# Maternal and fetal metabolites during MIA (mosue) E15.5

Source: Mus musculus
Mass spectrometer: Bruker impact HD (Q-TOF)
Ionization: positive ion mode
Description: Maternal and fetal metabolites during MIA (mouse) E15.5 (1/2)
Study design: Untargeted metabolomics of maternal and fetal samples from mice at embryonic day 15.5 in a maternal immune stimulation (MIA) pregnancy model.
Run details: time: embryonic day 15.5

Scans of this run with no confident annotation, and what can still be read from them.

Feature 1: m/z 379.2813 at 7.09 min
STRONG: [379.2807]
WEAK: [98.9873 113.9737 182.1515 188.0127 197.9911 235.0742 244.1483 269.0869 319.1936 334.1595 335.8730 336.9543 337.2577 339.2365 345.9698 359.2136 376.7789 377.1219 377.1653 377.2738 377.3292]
Best ion formula, uncertain: C23H39O4+. This scan alone may not settle the call.

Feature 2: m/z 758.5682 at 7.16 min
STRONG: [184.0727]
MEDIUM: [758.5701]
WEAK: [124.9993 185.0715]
A weak lead: PC 34:2, C42H80NO8P, [M+H]+.
Fragment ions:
- 124.9993 = C2H6O4P+
- 184.0727 = C5H15NO4P+
- 758.5701 = C42H81NO8P+ precursor

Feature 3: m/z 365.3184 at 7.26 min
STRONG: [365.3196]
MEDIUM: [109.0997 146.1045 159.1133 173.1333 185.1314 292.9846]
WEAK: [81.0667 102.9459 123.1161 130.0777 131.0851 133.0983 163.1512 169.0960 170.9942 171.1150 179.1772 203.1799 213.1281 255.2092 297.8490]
Best ion formula, uncertain: C27H41+. This spectrum alone may not be enough to confirm it.

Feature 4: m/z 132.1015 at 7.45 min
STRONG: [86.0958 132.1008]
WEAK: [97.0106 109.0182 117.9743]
Likely formula C6H13NO2 ([M+H]+, ion C6H14NO2+). Likely class: Carboxylic acids and derivatives.
Fragment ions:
- 86.0958 = C5H12N+ loss of CH2O2
- 132.1008 = C6H14NO2+ precursor
Chance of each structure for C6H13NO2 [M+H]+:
- Leucine, CC(C)CC(N)C(=O)O: 34%
- something else: 66%

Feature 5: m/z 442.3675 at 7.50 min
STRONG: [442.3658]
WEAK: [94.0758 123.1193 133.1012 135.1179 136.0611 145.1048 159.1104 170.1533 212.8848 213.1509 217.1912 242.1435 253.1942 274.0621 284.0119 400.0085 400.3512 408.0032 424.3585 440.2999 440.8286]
Best ion formula, uncertain: C29H48NO2+.

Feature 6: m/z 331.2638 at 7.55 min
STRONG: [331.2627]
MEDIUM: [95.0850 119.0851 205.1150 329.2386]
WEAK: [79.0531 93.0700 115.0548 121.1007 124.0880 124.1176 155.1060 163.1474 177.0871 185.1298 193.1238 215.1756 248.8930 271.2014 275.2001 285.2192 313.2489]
Best ion formula, uncertain: C22H35O2+.

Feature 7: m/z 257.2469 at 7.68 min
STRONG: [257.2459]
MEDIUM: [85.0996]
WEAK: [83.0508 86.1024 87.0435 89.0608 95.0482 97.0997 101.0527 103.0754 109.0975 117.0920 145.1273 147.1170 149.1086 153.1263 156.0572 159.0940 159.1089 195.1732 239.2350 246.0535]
Ion formula C16H33O2+; adduct and structure open.

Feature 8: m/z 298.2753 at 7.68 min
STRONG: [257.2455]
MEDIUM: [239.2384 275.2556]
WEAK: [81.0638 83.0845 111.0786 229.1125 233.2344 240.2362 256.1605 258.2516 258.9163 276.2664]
Best ion formula, uncertain: C18H36NO2+. This ion alone may not settle the call.
Fragment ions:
- 83.0845 = C6H11+
- 257.2455 = C16H33O2+ loss of C2H3N

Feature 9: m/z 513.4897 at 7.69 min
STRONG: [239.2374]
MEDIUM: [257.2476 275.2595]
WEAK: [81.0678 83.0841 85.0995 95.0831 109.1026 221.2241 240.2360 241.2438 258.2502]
Best ion formula, uncertain: C32H65O4+. This scan alone may not settle the call.

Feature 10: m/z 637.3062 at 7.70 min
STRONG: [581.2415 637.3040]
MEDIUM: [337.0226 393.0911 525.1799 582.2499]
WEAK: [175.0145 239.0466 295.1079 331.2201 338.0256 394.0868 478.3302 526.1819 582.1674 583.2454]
Best ion formula, uncertain: C33H51O8P2+.
Fragment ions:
- 175.0145 = C6H8O4P+
- 239.0466 = C11H12O4P+
- 295.1079 = C15H20O4P+
- 525.1799 = C25H35O8P2+
- 581.2415 = C29H43O8P2+ loss of C4H8
- 582.2499 = C29H44O8P2+•
- 637.3040 = C33H51O8P2+ precursor
Chance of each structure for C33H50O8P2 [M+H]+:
- CC(C)(C)c1ccc(OP2(=O)OCC3(CO2)COP(=O)(Oc2ccc(C(C)(C)C)cc2C(C)(C)C)OC3)c(C(C)(C)C)c1: 28%
- something else: 72%

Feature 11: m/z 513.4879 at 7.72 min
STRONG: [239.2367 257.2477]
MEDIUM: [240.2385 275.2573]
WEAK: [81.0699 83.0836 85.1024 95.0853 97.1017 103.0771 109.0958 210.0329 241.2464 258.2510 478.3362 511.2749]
Ion formula C32H65O4+; adduct and structure open. This scan alone may not settle the call.
Fragment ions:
- 81.0699 = C6H9+
- 95.0853 = C7H11+
- 97.1017 = C7H13+
- 239.2367 = C16H31O+
- 275.2573 = C16H35O3+

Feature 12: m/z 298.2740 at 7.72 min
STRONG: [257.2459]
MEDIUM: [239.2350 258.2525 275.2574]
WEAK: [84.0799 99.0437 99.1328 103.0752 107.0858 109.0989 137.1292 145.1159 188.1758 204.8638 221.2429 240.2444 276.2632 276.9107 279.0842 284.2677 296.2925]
Best ion formula, uncertain: C18H36NO2+. This scan alone may not settle the call.
Fragment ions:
- 84.0799 = C5H10N+
- 99.0437 = C5H7O2+
- 103.0752 = C5H11O2+
- 107.0858 = C8H11+
- 239.2350 = C16H31O+ loss of C2H5NO
- 257.2459 = C16H33O2+ loss of C2H3N

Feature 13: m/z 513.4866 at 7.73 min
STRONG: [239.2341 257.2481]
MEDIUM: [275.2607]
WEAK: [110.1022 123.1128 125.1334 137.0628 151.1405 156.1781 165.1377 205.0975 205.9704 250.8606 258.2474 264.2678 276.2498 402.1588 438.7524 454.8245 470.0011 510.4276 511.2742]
Ion formula C32H65O4+; adduct and structure open. This scan alone may not settle the call. Much of the strong signal is not assigned to this ion.

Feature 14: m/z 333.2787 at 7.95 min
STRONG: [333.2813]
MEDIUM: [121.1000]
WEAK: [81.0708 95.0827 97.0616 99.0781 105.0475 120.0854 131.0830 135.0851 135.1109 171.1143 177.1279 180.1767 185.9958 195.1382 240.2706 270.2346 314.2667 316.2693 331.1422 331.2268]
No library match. Formula: undetermined. By mass alone: 121.1000 C9H13+.

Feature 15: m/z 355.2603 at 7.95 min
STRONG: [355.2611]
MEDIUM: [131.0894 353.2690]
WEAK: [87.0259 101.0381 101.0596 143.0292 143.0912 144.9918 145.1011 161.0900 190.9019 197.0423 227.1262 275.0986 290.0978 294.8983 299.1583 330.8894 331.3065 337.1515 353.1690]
Best ion formula, uncertain: C22H36NaO2+. This ion alone may not settle the call.
